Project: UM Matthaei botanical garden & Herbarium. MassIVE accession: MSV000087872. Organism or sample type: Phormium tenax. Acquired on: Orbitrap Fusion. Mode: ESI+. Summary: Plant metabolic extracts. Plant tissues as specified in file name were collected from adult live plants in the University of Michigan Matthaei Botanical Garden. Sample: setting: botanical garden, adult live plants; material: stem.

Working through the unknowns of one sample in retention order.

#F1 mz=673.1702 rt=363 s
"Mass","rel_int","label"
"141.949","6",""
"461.099","8",""
"587.743","7",""
"612.139","8",""
"613.151","8","C37H25O9+ (loss of C2H4O2)"
"631.160","13","C37H27O10+ (loss of C2H2O)"
"655.159","14","C39H27O10+ (loss of H2O)"
"658.145","55","C38H26O11+•"
"673.169","100","C39H29O11+ (precursor)"
Interpretation: Ion C39H29O11+, likely [M+H]+ of C39H28O11; structure open. A better scan would help confirm this. Estimated probability 0.84.
Chance of each structure for C39H28O11 [M+H]+: CC(=O)c1c(C)cc2c(=O)c3c4c(=O)c5c(c(=O)c4c4c(=O)c6cc(C)c(C(C)=O)c(O)c6c(=O)c4c3c(=O)c2c1O)CC(C(C)=O)C(C)C5 (in silico), p=7%; CC(=O)c1c(C)cc2c(=O)c3c4c(=O)c5cc(C)c(C(C)=O)c(O)c5c(=O)c4c4c(=O)c5c(c(=O)c4c3c(=O)c2c1O)CC(C)C(C(C)=O)C5 (in silico), p=5%; CC(=O)c1c(C)cc2c(=O)c3c(c(=O)c2c1O)c1c(=O)c2c(c(=O)c1c1c(=O)c4cc(C)c(C(C)=O)c(O)c4c(=O)c13)CC(C(C)=O)C(C)C2 (in silico), p=3%; not listed, p=85%

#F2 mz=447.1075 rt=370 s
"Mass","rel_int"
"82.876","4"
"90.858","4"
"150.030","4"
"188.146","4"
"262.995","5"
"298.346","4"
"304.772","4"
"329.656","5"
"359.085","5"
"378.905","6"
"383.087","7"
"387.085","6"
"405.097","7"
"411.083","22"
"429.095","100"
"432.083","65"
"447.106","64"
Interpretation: Ranked ion formulas (unconfirmed): C24H14F3N4O2+ 0.27. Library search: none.

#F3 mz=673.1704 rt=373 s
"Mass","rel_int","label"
"332.040","6",""
"551.899","6",""
"613.148","7","C37H25O9+ (loss of C2H4O2)"
"631.156","8",""
"655.156","25",""
"658.144","57","C38H26O11+•"
"673.168","100","C39H29O11+ (precursor)"
Interpretation: Ion C39H29O11+, likely [M+H]+ of C39H28O11; structure open. A better scan would help confirm this. Estimated probability 0.84.
Chance of each structure for C39H28O11 [M+H]+: CC(=O)c1c(C)cc2c(=O)c3c4c(=O)c5c(c(=O)c4c4c(=O)c6cc(C)c(C(C)=O)c(O)c6c(=O)c4c3c(=O)c2c1O)CC(C(C)=O)C(C)C5 (in silico), p=7%; CC(=O)c1c(C)cc2c(=O)c3c4c(=O)c5cc(C)c(C(C)=O)c(O)c5c(=O)c4c4c(=O)c5c(c(=O)c4c3c(=O)c2c1O)CC(C)C(C(C)=O)C5 (in silico), p=5%; CC(=O)c1c(C)cc2c(=O)c3c(c(=O)c2c1O)c1c(=O)c2c(c(=O)c1c1c(=O)c4cc(C)c(C(C)=O)c(O)c4c(=O)c13)CC(C(C)=O)C(C)C2 (in silico), p=3%; not listed, p=85%

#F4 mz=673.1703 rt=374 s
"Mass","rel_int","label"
"82.871","6",""
"156.144","5",""
"228.270","5",""
"337.658","7",""
"441.099","8","C26H17O7+"
"471.656","6",""
"498.513","5",""
"556.860","5",""
"561.114","6",""
"631.163","9","C37H27O10+ (loss of C2H2O)"
"655.160","18","C39H27O10+ (loss of H2O)"
"658.145","52","C38H26O11+•"
"673.168","100","C39H29O11+ (precursor)"
Interpretation: Ion C39H29O11+, likely [M+H]+ of C39H28O11; structure open. A better scan would help confirm this. Estimated probability 0.84.
Chance of each structure for C39H28O11 [M+H]+: CC(=O)c1c(C)cc2c(=O)c3c4c(=O)c5c(c(=O)c4c4c(=O)c6cc(C)c(C(C)=O)c(O)c6c(=O)c4c3c(=O)c2c1O)CC(C(C)=O)C(C)C5 (in silico), p=7%; CC(=O)c1c(C)cc2c(=O)c3c4c(=O)c5cc(C)c(C(C)=O)c(O)c5c(=O)c4c4c(=O)c5c(c(=O)c4c3c(=O)c2c1O)CC(C)C(C(C)=O)C5 (in silico), p=5%; CC(=O)c1c(C)cc2c(=O)c3c(c(=O)c2c1O)c1c(=O)c2c(c(=O)c1c1c(=O)c4cc(C)c(C(C)=O)c(O)c4c(=O)c13)CC(C(C)=O)C(C)C2 (in silico), p=3%; not listed, p=85%

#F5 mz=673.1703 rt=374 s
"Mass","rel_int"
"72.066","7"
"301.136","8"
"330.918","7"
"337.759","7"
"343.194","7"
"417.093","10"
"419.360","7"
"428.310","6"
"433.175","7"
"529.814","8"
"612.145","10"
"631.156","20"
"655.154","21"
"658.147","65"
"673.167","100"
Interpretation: Tentative composition C39H29O11+. A better scan would help confirm this.

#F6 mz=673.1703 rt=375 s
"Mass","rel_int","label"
"68.929","3",""
"159.842","3",""
"313.097","4",""
"441.095","6",""
"571.139","4","C35H23O8+"
"613.150","8","C37H25O9+ (loss of C2H4O2)"
"616.137","7","C36H24O10+•"
"630.145","7",""
"631.161","14","C37H27O10+ (loss of C2H2O)"
"637.152","4","C39H25O9+ (loss of 2 H2O)"
"655.161","17","C39H27O10+ (loss of H2O)"
"658.145","66","C38H26O11+•"
"673.169","100","C39H29O11+ (precursor)"
Interpretation: Ion C39H29O11+, likely [M+H]+ of C39H28O11; structure open. Class: Phenanthrenes and derivatives. Estimated probability 0.88.
Chance of each structure for C39H28O11 [M+H]+: CC(=O)c1c(C)cc2c(=O)c3c4c(=O)c5c(c(=O)c4c4c(=O)c6cc(C)c(C(C)=O)c(O)c6c(=O)c4c3c(=O)c2c1O)CC(C(C)=O)C(C)C5 (in silico), p=9%; CC(=O)c1c(C)cc2c(=O)c3c4c(=O)c5cc(C)c(C(C)=O)c(O)c5c(=O)c4c4c(=O)c5c(c(=O)c4c3c(=O)c2c1O)CC(C)C(C(C)=O)C5 (in silico), p=6%; CC(=O)c1c(C)cc2c(=O)c3c(c(=O)c2c1O)c1c(=O)c2c(c(=O)c1c1c(=O)c4cc(C)c(C(C)=O)c(O)c4c(=O)c13)CC(C(C)=O)C(C)C2 (in silico), p=4%; not listed, p=81%

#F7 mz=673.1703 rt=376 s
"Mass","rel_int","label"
"95.104","4",""
"99.041","4",""
"613.145","10",""
"631.158","11","C37H27O10+ (loss of C2H2O)"
"655.156","16",""
"658.146","61","C38H26O11+•"
"673.168","100","C39H29O11+ (precursor)"
Interpretation: Ion C39H29O11+, likely [M+H]+ of C39H28O11; structure open. A better scan would help confirm this. Estimated probability 0.84.
Chance of each structure for C39H28O11 [M+H]+: CC(=O)c1c(C)cc2c(=O)c3c4c(=O)c5c(c(=O)c4c4c(=O)c6cc(C)c(C(C)=O)c(O)c6c(=O)c4c3c(=O)c2c1O)CC(C(C)=O)C(C)C5 (in silico), p=7%; CC(=O)c1c(C)cc2c(=O)c3c4c(=O)c5cc(C)c(C(C)=O)c(O)c5c(=O)c4c4c(=O)c5c(c(=O)c4c3c(=O)c2c1O)CC(C)C(C(C)=O)C5 (in silico), p=5%; CC(=O)c1c(C)cc2c(=O)c3c(c(=O)c2c1O)c1c(=O)c2c(c(=O)c1c1c(=O)c4cc(C)c(C(C)=O)c(O)c4c(=O)c13)CC(C(C)=O)C(C)C2 (in silico), p=3%; not listed, p=85%

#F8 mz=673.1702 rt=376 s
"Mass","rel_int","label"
"67.083","4",""
"82.868","5",""
"90.009","5",""
"115.966","4",""
"428.297","5",""
"589.147","15",""
"613.148","20","C37H25O9+ (loss of C2H4O2)"
"616.136","9","C36H24O10+•"
"630.148","13",""
"631.156","34",""
"655.157","24","C39H27O10+ (loss of H2O)"
"658.146","82","C38H26O11+•"
"673.169","100","C39H29O11+ (precursor)"
Interpretation: Ion C39H29O11+, likely [M+H]+ of C39H28O11; structure open. Class: Phenanthrenes and derivatives. Estimated probability 0.89.
Chance of each structure for C39H28O11 [M+H]+: CC(=O)c1c(C)cc2c(=O)c3c4c(=O)c5c(c(=O)c4c4c(=O)c6cc(C)c(C(C)=O)c(O)c6c(=O)c4c3c(=O)c2c1O)CC(C(C)=O)C(C)C5 (in silico), p=9%; CC(=O)c1c(C)cc2c(=O)c3c4c(=O)c5cc(C)c(C(C)=O)c(O)c5c(=O)c4c4c(=O)c5c(c(=O)c4c3c(=O)c2c1O)CC(C)C(C(C)=O)C5 (in silico), p=6%; CC(=O)c1c(C)cc2c(=O)c3c(c(=O)c2c1O)c1c(=O)c2c(c(=O)c1c1c(=O)c4cc(C)c(C(C)=O)c(O)c4c(=O)c13)CC(C(C)=O)C(C)C2 (in silico), p=4%; not listed, p=81%

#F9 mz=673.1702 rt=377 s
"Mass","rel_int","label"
"571.136","5",""
"588.141","7",""
"589.149","11","C35H25O9+ (loss of C4H4O2)"
"595.141","3","C37H23O8+ (loss of C2H6O3)"
"613.145","15",""
"616.134","8","C36H24O10+•"
"630.153","7",""
"631.160","32","C37H27O10+ (loss of C2H2O)"
"637.146","4",""
"640.140","4",""
"655.156","15",""
"658.034","5",""
"658.145","77","C38H26O11+•"
"673.168","100","C39H29O11+ (precursor)"
Interpretation: Ion C39H29O11+, likely [M+H]+ of C39H28O11; structure open. Class: Phenanthrenes and derivatives. Estimated probability 0.89.
Chance of each structure for C39H28O11 [M+H]+: CC(=O)c1c(C)cc2c(=O)c3c4c(=O)c5c(c(=O)c4c4c(=O)c6cc(C)c(C(C)=O)c(O)c6c(=O)c4c3c(=O)c2c1O)CC(C(C)=O)C(C)C5 (in silico), p=9%; CC(=O)c1c(C)cc2c(=O)c3c4c(=O)c5cc(C)c(C(C)=O)c(O)c5c(=O)c4c4c(=O)c5c(c(=O)c4c3c(=O)c2c1O)CC(C)C(C(C)=O)C5 (in silico), p=6%; CC(=O)c1c(C)cc2c(=O)c3c(c(=O)c2c1O)c1c(=O)c2c(c(=O)c1c1c(=O)c4cc(C)c(C(C)=O)c(O)c4c(=O)c13)CC(C(C)=O)C(C)C2 (in silico), p=4%; not listed, p=81%

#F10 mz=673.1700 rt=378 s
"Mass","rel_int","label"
"79.873","2",""
"189.023","3",""
"220.168","3",""
"268.859","3",""
"296.071","3",""
"325.693","3",""
"571.140","6","C35H23O8+"
"588.137","4",""
"589.145","11",""
"613.152","24","C37H25O9+ (loss of C2H4O2)"
"616.133","7",""
"621.220","3",""
"630.149","12",""
"631.157","33","C37H27O10+ (loss of C2H2O)"
"637.154","6",""
"655.158","22","C39H27O10+ (loss of H2O)"
"658.146","73","C38H26O11+•"
"673.168","100","C39H29O11+ (precursor)"
Interpretation: Ion C39H29O11+, likely [M+H]+ of C39H28O11; structure open. Class: Phenanthrenes and derivatives. Estimated probability 0.89.
Chance of each structure for C39H28O11 [M+H]+: CC(=O)c1c(C)cc2c(=O)c3c4c(=O)c5c(c(=O)c4c4c(=O)c6cc(C)c(C(C)=O)c(O)c6c(=O)c4c3c(=O)c2c1O)CC(C(C)=O)C(C)C5 (in silico), p=9%; CC(=O)c1c(C)cc2c(=O)c3c4c(=O)c5cc(C)c(C(C)=O)c(O)c5c(=O)c4c4c(=O)c5c(c(=O)c4c3c(=O)c2c1O)CC(C)C(C(C)=O)C5 (in silico), p=6%; CC(=O)c1c(C)cc2c(=O)c3c(c(=O)c2c1O)c1c(=O)c2c(c(=O)c1c1c(=O)c4cc(C)c(C(C)=O)c(O)c4c(=O)c13)CC(C(C)=O)C(C)C2 (in silico), p=4%; not listed, p=81%

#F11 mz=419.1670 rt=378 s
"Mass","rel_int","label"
"95.086","11","C7H11+"
"111.138","3",""
"122.027","31","C3H8NO2S+"
"131.994","8",""
"132.011","5","C4H6NO2S+"
"151.148","5","C11H19+"
"153.999","28","C3H8NO2S2+"
"177.999","100","C5H8NO2S2+"
"195.026","38",""
"201.111","4",""
"223.020","65",""
"266.175","37","C15H24NO3+"
Interpretation: Tentative composition C18H31N2O5S2+. Estimated probability 0.58.
Chance of each structure for C18H30N2O5S2 [M+H]+: CCCC1CCCCCCC(O)C(=O)NC2CSSCC(NC2=O)C(=O)O1, p=32%; CCCC1CCCCCC(O)CC(=O)NC2CSSCC(NC2=O)C(=O)O1, p=9%; not listed, p=59%

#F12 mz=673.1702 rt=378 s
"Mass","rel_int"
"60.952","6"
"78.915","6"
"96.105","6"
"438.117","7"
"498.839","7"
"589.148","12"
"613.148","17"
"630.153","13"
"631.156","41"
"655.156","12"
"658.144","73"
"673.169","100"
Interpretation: Precursor loses C2H4O2 to 613.148. Ranked ion formulas (unconfirmed): C32H34O14P+ 0.24. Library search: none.

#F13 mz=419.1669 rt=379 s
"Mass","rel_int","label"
"73.913","4",""
"95.086","7","C7H11+"
"109.101","4","C8H13+"
"122.027","31","C3H8NO2S+"
"131.994","11",""
"153.998","20","C3H8NO2S2+"
"169.159","4",""
"177.999","100","C5H8NO2S2+"
"195.025","38","C5H11N2O2S2+"
"223.020","68",""
"266.175","39","C15H24NO3+"
"280.083","3",""
"419.167","4","C18H31N2O5S2+ (precursor)"
Interpretation: Tentative composition C18H31N2O5S2+. Estimated probability 0.58.
Chance of each structure for C18H30N2O5S2 [M+H]+: CCCC1CCCCCCC(O)C(=O)NC2CSSCC(NC2=O)C(=O)O1, p=32%; CCCC1CCCCCC(O)CC(=O)NC2CSSCC(NC2=O)C(=O)O1, p=9%; not listed, p=59%

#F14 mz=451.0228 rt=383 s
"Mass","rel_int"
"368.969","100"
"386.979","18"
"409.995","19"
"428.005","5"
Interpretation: Reads as inorganic or metal-containing ion. Estimated probability 0.80.

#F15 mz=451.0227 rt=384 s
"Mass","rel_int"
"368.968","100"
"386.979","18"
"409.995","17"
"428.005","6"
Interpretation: Reads as inorganic or metal-containing ion. Estimated probability 0.80.

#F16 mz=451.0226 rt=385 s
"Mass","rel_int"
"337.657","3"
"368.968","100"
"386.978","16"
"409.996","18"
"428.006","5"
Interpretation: Reads as inorganic or metal-containing ion. Estimated probability 0.80.
